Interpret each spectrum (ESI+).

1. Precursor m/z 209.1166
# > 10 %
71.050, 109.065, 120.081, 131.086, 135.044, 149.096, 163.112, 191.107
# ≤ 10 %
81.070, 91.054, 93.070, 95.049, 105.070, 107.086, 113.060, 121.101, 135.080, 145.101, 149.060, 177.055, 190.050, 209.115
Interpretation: Neutral losses: H2O to 191.107, CH2O2 to 163.112, C2H4O2 to 149.096. Formula candidates: C12H17O3+, score 0.86. If C12H17O3+: fragments: 191.107 C12H15O2+, 163.112 C11H15O+, 149.096 C10H13O+, 149.060 C9H9O2+, 145.101 C11H13+, 135.080 C9H11O+, 135.044 C8H7O2+, 131.086 C10H11+, 121.101 C9H13+, 113.060 C6H9O2+, 109.065 C7H9O+, 107.086 C8H11+, 105.070 C8H9+, 95.049 C6H7O+, 93.070 C7H9+, 91.054 C7H7+, 81.070 C6H9+, 71.050 C4H7O+. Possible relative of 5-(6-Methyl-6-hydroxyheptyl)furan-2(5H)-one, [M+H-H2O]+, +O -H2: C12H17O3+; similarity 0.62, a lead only. It comes off at 2.1 min.

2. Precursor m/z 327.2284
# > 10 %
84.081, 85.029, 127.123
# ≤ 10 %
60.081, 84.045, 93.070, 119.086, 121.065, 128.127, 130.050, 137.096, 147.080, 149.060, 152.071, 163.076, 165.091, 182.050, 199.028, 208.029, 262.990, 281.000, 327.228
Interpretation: By mass alone: 127.123 C7H15N2+, 85.029 C4H5O2+, 84.081 C5H10N+, 60.081 C3H10N+. Possible markers: 85.029 (the acylcarnitine marker), 84.081 (lysine or pipecolate immonium). Formula candidates: C17H31N2O4+, score 0.30. It comes off at 2.1 min.

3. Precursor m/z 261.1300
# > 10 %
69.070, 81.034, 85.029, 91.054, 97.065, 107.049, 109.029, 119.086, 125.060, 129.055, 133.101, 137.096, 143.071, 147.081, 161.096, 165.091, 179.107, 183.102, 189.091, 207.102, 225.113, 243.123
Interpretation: Tentative composition C10H22NaO6+. Another ion of the same compound would help confirm this. It comes off at 2.1 min.
Peaks:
  183.102: C10H15O3+
  165.091: C10H13O2+
  143.071: C7H11O3+
  137.096: C9H13O+
  133.101: C10H13+
  129.055: C6H9O3+
  125.060: C7H9O2+
  119.086: C9H11+
  109.029: C6H5O2+
  107.049: C7H7O+
  97.065: C6H9O+
  91.054: C7H7+
  85.029: C4H5O2+
  81.034: C5H5O+
  69.070: C5H9+

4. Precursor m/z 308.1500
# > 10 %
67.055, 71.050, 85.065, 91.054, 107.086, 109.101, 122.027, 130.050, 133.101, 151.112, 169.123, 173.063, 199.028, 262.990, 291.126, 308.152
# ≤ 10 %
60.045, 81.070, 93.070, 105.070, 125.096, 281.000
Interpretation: Tentative composition C16H22NO5+. This scan alone may not settle the call. It comes off at 2.1 min.
Peaks:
  308.152: C16H22NO5+ precursor
  169.123: C10H17O2+
  151.112: C10H15O+
  133.101: C10H13+
  130.050: C5H8NO3+
  125.096: C8H13O+
  109.101: C8H13+
  107.086: C8H11+
  105.070: C8H9+
  93.070: C7H9+
  91.054: C7H7+
  85.065: C5H9O+
  81.070: C6H9+
  71.050: C4H7O+
  67.055: C5H7+
  60.045: C2H6NO+

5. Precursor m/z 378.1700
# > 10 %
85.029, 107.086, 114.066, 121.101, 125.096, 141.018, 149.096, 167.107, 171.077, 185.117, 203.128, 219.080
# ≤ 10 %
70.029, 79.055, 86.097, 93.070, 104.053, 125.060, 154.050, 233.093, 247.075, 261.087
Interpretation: Tentative composition C15H28N3O6S+. It comes off at 2.1 min.
Peaks:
  247.075: C9H15N2O4S+
  233.093: C12H13N2O3+
  219.080: C8H15N2O3S+
  203.128: C10H19O4+
  185.117: C10H17O3+
  171.077: C7H11N2O3+
  167.107: C10H15O2+
  154.050: C7H8NO3+
  149.096: C10H13O+
  141.018: C6H5O4+
  125.096: C8H13O+
  125.060: C7H9O2+
  121.101: C9H13+
  114.066: C4H8N3O+
  107.086: C8H11+
  104.053: C4H10NS+
  93.070: C7H9+
  86.097: C5H12N+
  85.029: C4H5O2+
  79.055: C6H7+
  70.029: C3H4NO+

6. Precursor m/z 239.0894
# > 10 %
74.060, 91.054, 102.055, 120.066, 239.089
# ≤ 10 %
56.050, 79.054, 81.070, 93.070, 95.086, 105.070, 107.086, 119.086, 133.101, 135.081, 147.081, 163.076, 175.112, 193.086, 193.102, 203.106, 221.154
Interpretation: The ion is C10H16NaO5+. Another ion of the same compound would help confirm this. It comes off at 2.1 min.

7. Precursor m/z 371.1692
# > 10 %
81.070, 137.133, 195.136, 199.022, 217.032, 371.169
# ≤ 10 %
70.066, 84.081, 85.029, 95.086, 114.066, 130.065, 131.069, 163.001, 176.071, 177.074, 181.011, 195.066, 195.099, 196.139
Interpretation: Tentative composition C16H28NaO8+. It comes off at 2.1 min.
Peaks:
  371.169: C16H28NaO8+ precursor
  217.032: C6H10NaO7+
  199.022: C6H8NaO6+
  195.136: C10H20NaO2+
  195.099: C9H16NaO3+
  137.133: C10H17+
  81.070: C6H9+

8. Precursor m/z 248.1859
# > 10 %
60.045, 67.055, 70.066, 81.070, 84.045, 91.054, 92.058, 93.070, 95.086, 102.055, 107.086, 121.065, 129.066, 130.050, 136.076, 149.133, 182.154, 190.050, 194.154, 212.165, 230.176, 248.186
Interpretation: Tentatively the lipid SPB 12:1;O4 (C12H25NO4, [M+H]+). It comes off at 2.1 min.
Peaks:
  248.186: C12H26NO4+ precursor
  230.176: C12H24NO3+
  212.165: C12H22NO2+
  194.154: C12H20NO+
  182.154: C11H20NO+
  149.133: C11H17+
  136.076: C8H10NO+
  130.050: C5H8NO3+
  121.065: C8H9O+
  107.086: C8H11+
  102.055: C4H8NO2+
  95.086: C7H11+
  93.070: C7H9+
  91.054: C7H7+
  84.045: C4H6NO+
  81.070: C6H9+
  70.066: C4H8N+
  67.055: C5H7+
  60.045: C2H6NO+

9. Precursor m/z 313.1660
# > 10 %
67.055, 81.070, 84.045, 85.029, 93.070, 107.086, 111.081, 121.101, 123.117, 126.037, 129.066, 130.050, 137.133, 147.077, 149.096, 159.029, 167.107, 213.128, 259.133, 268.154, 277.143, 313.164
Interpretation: Neutral losses: C6H10O4 to 167.107, C6H8O6 to 137.133. By mass alone: 149.096 C10H13O+, 137.133 C10H17+, 129.066 C5H9N2O2+, 123.117 C9H15+, 121.101 C9H13+, 111.081 C7H11O+, 107.086 C8H11+, 93.070 C7H9+, 85.029 C4H5O2+, 84.045 C4H6NO+, 81.070 C6H9+, 67.055 C5H7+. Possible markers: 84.045 (glutamate or glutamine fragment). It comes off at 2.1 min.

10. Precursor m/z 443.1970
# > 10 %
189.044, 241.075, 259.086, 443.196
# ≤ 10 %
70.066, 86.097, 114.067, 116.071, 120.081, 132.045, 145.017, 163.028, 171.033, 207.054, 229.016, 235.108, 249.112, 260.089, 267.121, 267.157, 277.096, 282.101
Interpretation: Formula candidates: C19H31N4O6S+, score 0.11. It comes off at 2.1 min.

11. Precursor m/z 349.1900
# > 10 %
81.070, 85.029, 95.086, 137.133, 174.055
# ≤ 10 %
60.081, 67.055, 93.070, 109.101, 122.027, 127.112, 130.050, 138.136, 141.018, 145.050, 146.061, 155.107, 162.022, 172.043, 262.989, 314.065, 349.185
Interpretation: By mass alone: 137.133 C10H17+, 109.101 C8H13+, 95.086 C7H11+, 85.029 C4H5O2+, 81.070 C6H9+. Formula candidates: C14H29N4O4S+, score 0.13. It comes off at 2.2 min.

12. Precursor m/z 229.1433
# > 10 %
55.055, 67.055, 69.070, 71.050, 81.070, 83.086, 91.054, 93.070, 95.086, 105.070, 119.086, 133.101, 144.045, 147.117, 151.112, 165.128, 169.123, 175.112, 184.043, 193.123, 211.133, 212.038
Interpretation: Neutral losses: 2 H2O to 193.123, 3 H2O to 175.112, C2H4O2 to 169.123, C6H10O4 to 83.086. By mass alone: 169.123 C10H17O2+, 165.128 C11H17O+, 151.112 C10H15O+, 95.086 C7H11+, 93.070 C7H9+, 83.086 C6H11+, 81.070 C6H9+, 71.050 C4H7O+, 69.070 C5H9+, 67.055 C5H7+, 55.055 C4H7+. It comes off at 2.2 min.

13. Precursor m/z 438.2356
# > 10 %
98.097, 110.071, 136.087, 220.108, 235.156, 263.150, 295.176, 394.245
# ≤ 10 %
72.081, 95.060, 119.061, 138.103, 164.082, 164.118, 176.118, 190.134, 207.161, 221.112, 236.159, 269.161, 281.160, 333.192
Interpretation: Neutral losses: CO2 to 394.245, C8H13NO5 to 235.156. By mass alone: 136.087 C7H10N3+, 110.071 C5H8N3+, 98.097 C6H12N+. Possible markers: 110.071 (histidine immonium). Formula candidates: C20H32N5O6+, score 0.11. It comes off at 2.2 min.

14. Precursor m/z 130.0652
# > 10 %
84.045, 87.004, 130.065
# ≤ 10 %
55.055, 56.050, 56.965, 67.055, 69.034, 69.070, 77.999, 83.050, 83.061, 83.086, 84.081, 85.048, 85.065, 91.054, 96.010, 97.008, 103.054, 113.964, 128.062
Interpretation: The ion is C9H8N+. Another ion of the same compound would help confirm this. It comes off at 2.2 min.

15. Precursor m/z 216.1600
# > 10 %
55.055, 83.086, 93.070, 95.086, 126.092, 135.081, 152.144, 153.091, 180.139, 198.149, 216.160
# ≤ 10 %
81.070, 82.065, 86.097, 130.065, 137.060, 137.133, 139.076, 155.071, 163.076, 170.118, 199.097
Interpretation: Likely formula C11H21NO3 ([M+H]+, ion C11H22NO3+). It comes off at 2.2 min.
Peaks:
  216.160: C11H22NO3+ precursor
  198.149: C11H20NO2+
  180.139: C11H18NO+
  170.118: C9H16NO2+
  153.091: C9H13O2+
  152.144: C10H18N+
  139.076: C8H11O2+
  137.133: C10H17+
  135.081: C9H11O+
  126.092: C7H12NO+
  95.086: C7H11+
  93.070: C7H9+
  86.097: C5H12N+
  83.086: C6H11+
  82.065: C5H8N+
  81.070: C6H9+
  55.055: C4H7+

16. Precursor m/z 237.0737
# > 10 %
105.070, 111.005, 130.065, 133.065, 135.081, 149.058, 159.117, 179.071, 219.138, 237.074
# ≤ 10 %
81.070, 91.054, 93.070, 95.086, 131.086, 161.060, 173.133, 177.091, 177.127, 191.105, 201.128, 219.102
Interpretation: Tentative composition C10H14NaO5+. It comes off at 2.2 min.
Peaks:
  237.074: C10H14NaO5+ precursor
  179.071: C10H11O3+
  161.060: C10H9O2+
  149.058: C7H10NaO2+
  135.081: C9H11O+
  133.065: C9H9O+
  111.005: C3H4NaO3+
  105.070: C8H9+
  95.086: C7H11+
  93.070: C7H9+
  91.054: C7H7+
  81.070: C6H9+

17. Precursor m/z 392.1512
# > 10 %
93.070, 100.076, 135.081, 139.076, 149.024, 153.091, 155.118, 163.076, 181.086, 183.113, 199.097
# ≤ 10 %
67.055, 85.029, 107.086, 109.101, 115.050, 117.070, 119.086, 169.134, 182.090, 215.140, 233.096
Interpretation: By mass alone: 169.134 C9H17N2O+, 155.118 C8H15N2O+, 135.081 C9H11O+, 119.086 C9H11+, 117.070 C9H9+, 115.050 C4H7N2O2+, 109.101 C8H13+, 107.086 C8H11+, 100.076 C5H10NO+, 93.070 C7H9+, 85.029 C4H5O2+, 67.055 C5H7+. It comes off at 2.2 min.

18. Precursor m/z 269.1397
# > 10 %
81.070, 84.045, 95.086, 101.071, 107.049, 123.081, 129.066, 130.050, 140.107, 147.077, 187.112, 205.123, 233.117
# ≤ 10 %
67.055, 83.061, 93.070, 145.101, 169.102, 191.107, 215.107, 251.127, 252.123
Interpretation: Tentative composition C14H21O5+. This scan alone may not settle the call. Some main peaks are unassigned, so the spectrum may be mixed. It comes off at 2.2 min.

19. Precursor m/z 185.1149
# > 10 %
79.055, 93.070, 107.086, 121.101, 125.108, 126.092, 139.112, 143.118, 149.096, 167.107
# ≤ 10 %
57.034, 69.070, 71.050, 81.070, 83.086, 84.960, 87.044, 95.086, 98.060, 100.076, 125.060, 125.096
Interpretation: The ion is C10H17O3+. It comes off at 2.2 min.
Peaks:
  167.107: C10H15O2+
  149.096: C10H13O+
  139.112: C9H15O+
  125.096: C8H13O+
  125.060: C7H9O2+
  121.101: C9H13+
  107.086: C8H11+
  95.086: C7H11+
  93.070: C7H9+
  87.044: C4H7O2+
  83.086: C6H11+
  81.070: C6H9+
  79.055: C6H7+
  71.050: C4H7O+
  69.070: C5H9+
  57.034: C3H5O+

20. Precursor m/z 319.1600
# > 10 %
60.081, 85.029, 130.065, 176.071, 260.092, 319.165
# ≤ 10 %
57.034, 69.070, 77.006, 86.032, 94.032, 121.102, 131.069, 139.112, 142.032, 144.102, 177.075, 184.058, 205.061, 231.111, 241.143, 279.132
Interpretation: By mass alone: 144.102 C7H14NO2+, 130.065 C9H8N+, 85.029 C4H5O2+, 60.081 C3H10N+. Possible markers: 130.065 (indole methylene), 85.029 (the acylcarnitine marker). It comes off at 2.3 min.

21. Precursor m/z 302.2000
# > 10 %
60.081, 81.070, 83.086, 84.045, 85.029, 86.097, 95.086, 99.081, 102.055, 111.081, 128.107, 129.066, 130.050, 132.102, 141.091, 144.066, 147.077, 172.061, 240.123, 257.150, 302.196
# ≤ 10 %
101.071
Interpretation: By mass alone: 128.107 C7H14NO+, 111.081 C7H11O+, 102.055 C4H8NO2+, 101.071 C4H9N2O+, 99.081 C6H11O+, 95.086 C7H11+, 86.097 C5H12N+, 85.029 C4H5O2+, 84.045 C4H6NO+, 83.086 C6H11+, 81.070 C6H9+, 60.081 C3H10N+. Possible markers: 86.097 (leucine or isoleucine immonium), 85.029 (the acylcarnitine marker). It comes off at 2.3 min.

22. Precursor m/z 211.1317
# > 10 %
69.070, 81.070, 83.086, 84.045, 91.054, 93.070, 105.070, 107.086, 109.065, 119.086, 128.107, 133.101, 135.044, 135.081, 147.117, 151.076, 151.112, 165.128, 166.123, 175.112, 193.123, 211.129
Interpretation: [M+H]+ of C12H18O3; best candidate, uncertain: Jasmonic acid, CCC=CCC1C(=O)CCC1CC(=O)O. This scan alone may not settle the call. It comes off at 2.3 min.
Peaks:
  193.123: C12H17O2+
  175.112: C12H15O+
  165.128: C11H17O+
  151.112: C10H15O+
  151.076: C9H11O2+
  147.117: C11H15+
  135.081: C9H11O+
  133.101: C10H13+
  119.086: C9H11+
  109.065: C7H9O+
  107.086: C8H11+
  105.070: C8H9+
  93.070: C7H9+
  91.054: C7H7+
  83.086: C6H11+
  81.070: C6H9+
  69.070: C5H9+
Possible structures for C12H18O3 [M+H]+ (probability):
  59% Jasmonic acid, CCC=CCC1C(=O)CCC1CC(=O)O
  41% something else

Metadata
Source: Homo sapiens
MS platform: Q Exactive
Preparation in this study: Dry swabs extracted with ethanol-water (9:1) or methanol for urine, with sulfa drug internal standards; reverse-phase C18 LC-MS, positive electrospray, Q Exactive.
Extract: methanol
Material: urine
Clinical group: healthy
Method: C18 positive ESI, Q Exactive
Dataset: Amerindians UrbanizationGradient
Tags: feces, urine, skin, urban
